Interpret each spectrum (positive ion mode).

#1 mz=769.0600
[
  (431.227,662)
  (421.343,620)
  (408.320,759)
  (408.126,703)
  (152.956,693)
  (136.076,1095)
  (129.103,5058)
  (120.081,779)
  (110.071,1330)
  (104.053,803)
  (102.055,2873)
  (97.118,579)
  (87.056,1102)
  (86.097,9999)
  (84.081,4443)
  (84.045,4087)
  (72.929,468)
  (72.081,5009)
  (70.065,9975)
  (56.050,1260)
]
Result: By mass alone: 129.103 C6H13N2O+, 120.081 C8H10N+, 110.071 C5H8N3+, 102.055 C4H8NO2+, 87.056 C3H7N2O+, 86.097 C5H12N+, 84.081 C5H10N+, 84.045 C4H6NO+, 72.081 C4H10N+, 70.065 C4H8N+, 56.050 C3H6N+. No formula scored well. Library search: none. Elutes at 4.2 min.

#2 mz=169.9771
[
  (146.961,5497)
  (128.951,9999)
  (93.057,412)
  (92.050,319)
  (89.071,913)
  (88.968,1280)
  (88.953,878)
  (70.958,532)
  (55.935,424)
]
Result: Reads as inorganic or metal-containing ion. Elutes at 4.3 min.

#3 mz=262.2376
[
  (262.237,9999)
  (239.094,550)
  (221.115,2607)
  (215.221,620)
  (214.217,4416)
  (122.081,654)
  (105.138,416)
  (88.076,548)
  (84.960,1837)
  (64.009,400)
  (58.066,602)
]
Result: Ion formula probably C14H32NO3+. Elutes at 4.4 min.
Fragment ions: 58.066 C3H8N+; 88.076 C4H10NO+; 122.081 C4H12NO3+; 214.217 C13H28NO+; 262.237 C14H32NO3+ precursor
Chance of each structure for C14H32NO3 [M]+: CCCCCCCCCC[N+](O)(CCO)CCO (in silico) (0.11); none of these (0.89)

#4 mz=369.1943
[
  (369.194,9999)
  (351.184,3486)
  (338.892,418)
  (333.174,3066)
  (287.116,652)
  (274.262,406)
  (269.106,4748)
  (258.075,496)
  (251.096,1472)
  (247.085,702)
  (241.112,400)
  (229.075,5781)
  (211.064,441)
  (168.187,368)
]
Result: Mass differences fit H2O to 351.184, 2 H2O to 333.174. Ranked ion formulas (unconfirmed): C16H33O7S+ (score 0.41, explains 81%); C19H30ClN2O3+ (score 0.15, explains 87%). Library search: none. Elutes at 4.4 min.

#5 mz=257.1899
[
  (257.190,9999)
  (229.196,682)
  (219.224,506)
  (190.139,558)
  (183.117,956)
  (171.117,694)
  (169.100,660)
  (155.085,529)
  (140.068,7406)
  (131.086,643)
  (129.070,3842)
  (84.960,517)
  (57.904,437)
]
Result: Ion formula probably C18H25O+. A better scan would help confirm this. Elutes at 4.4 min.

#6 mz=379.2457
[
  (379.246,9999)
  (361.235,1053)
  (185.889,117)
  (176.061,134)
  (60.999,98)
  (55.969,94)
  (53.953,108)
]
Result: Ion formula probably C20H36NaO5+. Elutes at 4.5 min.
Fragment ions: 361.235 C20H34NaO4+; 379.246 C20H36NaO5+ precursor

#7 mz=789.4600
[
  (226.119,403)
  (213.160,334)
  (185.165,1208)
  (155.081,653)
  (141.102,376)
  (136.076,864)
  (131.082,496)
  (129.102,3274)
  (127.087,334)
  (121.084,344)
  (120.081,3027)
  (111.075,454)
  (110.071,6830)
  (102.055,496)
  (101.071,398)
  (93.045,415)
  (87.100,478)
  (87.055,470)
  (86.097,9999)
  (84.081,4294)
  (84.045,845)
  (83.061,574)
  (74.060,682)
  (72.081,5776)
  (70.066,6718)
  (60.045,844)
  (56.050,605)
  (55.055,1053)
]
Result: By mass alone: 136.076 C8H10NO+, 120.081 C8H10N+, 86.097 C5H12N+, 84.081 C5H10N+, 84.045 C4H6NO+, 83.061 C4H7N2+, 74.060 C3H8NO+, 72.081 C4H10N+, 70.066 C4H8N+, 60.045 C2H6NO+, 56.050 C3H6N+, 55.055 C4H7+. No formula scored well. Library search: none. Elutes at 4.5 min.

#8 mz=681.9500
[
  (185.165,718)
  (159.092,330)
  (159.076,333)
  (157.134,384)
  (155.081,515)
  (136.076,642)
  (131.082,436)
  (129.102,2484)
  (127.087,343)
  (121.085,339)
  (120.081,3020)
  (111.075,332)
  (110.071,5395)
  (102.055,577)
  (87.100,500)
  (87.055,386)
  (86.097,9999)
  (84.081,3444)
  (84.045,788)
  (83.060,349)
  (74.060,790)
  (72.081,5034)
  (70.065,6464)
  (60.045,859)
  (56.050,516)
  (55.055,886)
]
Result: By mass alone: 136.076 C8H10NO+, 120.081 C8H10N+, 110.071 C5H8N3+, 102.055 C4H8NO2+, 86.097 C5H12N+, 84.081 C5H10N+, 84.045 C4H6NO+, 74.060 C3H8NO+, 72.081 C4H10N+, 70.065 C4H8N+, 60.045 C2H6NO+, 56.050 C3H6N+, 55.055 C4H7+. No formula scored well. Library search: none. Elutes at 4.5 min.

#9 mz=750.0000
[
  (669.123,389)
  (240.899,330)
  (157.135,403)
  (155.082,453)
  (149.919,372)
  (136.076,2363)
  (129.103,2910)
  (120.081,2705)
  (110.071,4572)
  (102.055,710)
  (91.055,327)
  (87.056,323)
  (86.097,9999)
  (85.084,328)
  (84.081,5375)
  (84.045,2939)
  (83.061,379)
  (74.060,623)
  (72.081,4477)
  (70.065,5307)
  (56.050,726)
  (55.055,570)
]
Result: By mass alone: 129.103 C6H13N2O+, 120.081 C8H10N+, 110.071 C5H8N3+, 102.055 C4H8NO2+, 86.097 C5H12N+, 84.081 C5H10N+, 84.045 C4H6NO+, 74.060 C3H8NO+, 72.081 C4H10N+, 70.065 C4H8N+, 56.050 C3H6N+, 55.055 C4H7+. No formula scored well. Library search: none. Elutes at 4.5 min.

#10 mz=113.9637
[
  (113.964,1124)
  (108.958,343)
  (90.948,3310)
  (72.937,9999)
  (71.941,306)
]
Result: Reads as inorganic or metal-containing ion. Elutes at 4.6 min.

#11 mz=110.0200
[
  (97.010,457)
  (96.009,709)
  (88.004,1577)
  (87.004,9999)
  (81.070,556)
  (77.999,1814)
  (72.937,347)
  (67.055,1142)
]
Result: Probably not a sample metabolite as such: magnesium adduct ion, MgC2H4N3O+. A better scan would help confirm this. Elutes at 4.7 min.

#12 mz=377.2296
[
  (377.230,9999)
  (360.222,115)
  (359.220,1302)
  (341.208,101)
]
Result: [M+Na]+ of C20H34O5; best candidate, uncertain: dinoprost, CCCCCC(O)C=CC1C(O)CC(O)C1CC=CCCCC(=O)O. Elutes at 4.7 min.
Fragment ions: 359.220 C20H32NaO4+; 377.230 C20H34NaO5+ precursor
Chance of each structure for C20H34O5 [M+Na]+: dinoprost, CCCCCC(O)C=CC1C(O)CC(O)C1CC=CCCCC(=O)O (0.68); 5-F2c-IsoP, CCCCCC=CCC1C(O)CC(O)C1C=CC(O)CCCC(=O)O (0.05); CCCCCC1C(=O)CC(O)C1C=CC(O)CCCCCCC(=O)O (0.04); CCC(O)C=CC1C(O)CC(O)C1CC=CCCCCCCC(=O)O (0.04); none of these (0.19)

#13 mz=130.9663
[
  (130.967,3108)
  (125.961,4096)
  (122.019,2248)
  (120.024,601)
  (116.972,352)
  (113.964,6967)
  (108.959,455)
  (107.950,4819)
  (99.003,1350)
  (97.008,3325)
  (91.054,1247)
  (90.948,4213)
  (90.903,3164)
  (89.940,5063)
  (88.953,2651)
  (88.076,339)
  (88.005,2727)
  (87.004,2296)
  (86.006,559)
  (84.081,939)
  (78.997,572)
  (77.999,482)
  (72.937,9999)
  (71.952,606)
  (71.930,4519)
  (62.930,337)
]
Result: Probably not a sample metabolite as such: iron adduct ion, FeC2H5NO2+. Elutes at 4.7 min.

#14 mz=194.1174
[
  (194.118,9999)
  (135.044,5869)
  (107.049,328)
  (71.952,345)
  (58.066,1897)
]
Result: [M]+ of C11H16NO2; best candidate, uncertain: (4-carboxyphenyl)methyl-trimethylazanium, C[N+](C)(C)Cc1ccc(C(=O)O)cc1. Elutes at 4.7 min.
Fragment ions: 58.066 C3H8N+; 107.049 C7H7O+; 135.044 C8H7O2+; 194.118 C11H16NO2+ precursor
Chance of each structure for C11H16NO2 [M]+: (4-carboxyphenyl)methyl-trimethylazanium, C[N+](C)(C)Cc1ccc(C(=O)O)cc1 (0.58); (3-carboxyphenyl)methyl-trimethylazanium, C[N+](C)(C)Cc1cccc(C(=O)O)c1 (0.06); none of these (0.36)

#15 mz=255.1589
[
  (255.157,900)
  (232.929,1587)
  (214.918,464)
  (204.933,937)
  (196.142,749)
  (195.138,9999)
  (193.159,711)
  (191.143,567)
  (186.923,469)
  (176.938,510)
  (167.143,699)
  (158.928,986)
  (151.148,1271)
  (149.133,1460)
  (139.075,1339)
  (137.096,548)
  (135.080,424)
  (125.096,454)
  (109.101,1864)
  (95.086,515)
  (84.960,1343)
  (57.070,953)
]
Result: Ion C14H23O4+, likely [M+H]+ of C14H22O4; structure open. Elutes at 4.8 min.
Fragment ions: 57.070 C4H9+; 95.086 C7H11+; 109.101 C8H13+; 125.096 C8H13O+; 135.080 C9H11O+; 137.096 C9H13O+; 139.075 C8H11O2+; 149.133 C11H17+; 151.148 C11H19+; 167.143 C11H19O+; 191.143 C13H19O+; 193.159 C13H21O+; 195.138 C12H19O2+; 255.157 C14H23O4+ precursor

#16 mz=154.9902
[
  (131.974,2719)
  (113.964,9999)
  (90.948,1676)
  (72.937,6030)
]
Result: Reads as inorganic or metal-containing ion. Elutes at 4.8 min.

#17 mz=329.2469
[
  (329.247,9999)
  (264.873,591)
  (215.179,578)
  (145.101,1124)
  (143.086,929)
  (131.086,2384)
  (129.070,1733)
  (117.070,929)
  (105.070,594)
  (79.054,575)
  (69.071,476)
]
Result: Ion formula probably C22H33O2+. Elutes at 4.9 min.
Fragment ions: 69.071 C5H9+; 79.054 C6H7+; 105.070 C8H9+; 117.070 C9H9+; 129.070 C10H9+; 131.086 C10H11+; 143.086 C11H11+; 145.101 C11H13+; 215.179 C16H23+; 329.247 C22H33O2+ precursor

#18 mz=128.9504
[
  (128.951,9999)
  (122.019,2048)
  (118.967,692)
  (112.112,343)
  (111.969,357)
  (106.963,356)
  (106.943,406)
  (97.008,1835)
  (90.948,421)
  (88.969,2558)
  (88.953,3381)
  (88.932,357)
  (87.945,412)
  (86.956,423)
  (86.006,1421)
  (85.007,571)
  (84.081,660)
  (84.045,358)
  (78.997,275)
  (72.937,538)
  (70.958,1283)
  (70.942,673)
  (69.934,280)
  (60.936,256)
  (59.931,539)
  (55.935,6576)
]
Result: Reads as inorganic or metal-containing ion. Elutes at 4.9 min.

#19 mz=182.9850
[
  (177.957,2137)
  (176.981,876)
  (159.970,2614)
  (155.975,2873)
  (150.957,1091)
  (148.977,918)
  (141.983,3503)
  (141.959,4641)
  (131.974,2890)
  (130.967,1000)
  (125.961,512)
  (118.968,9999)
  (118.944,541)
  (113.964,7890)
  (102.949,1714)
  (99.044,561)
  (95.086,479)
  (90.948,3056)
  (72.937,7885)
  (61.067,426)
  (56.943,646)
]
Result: Reads as inorganic or metal-containing ion. Elutes at 4.9 min.

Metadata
Species: Mus musculus
MS platform: Q Exactive
Preparation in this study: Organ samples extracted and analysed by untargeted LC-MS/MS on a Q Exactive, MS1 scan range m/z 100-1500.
Sex: female
Dataset: ABX 3D Mouse Plates 22-28
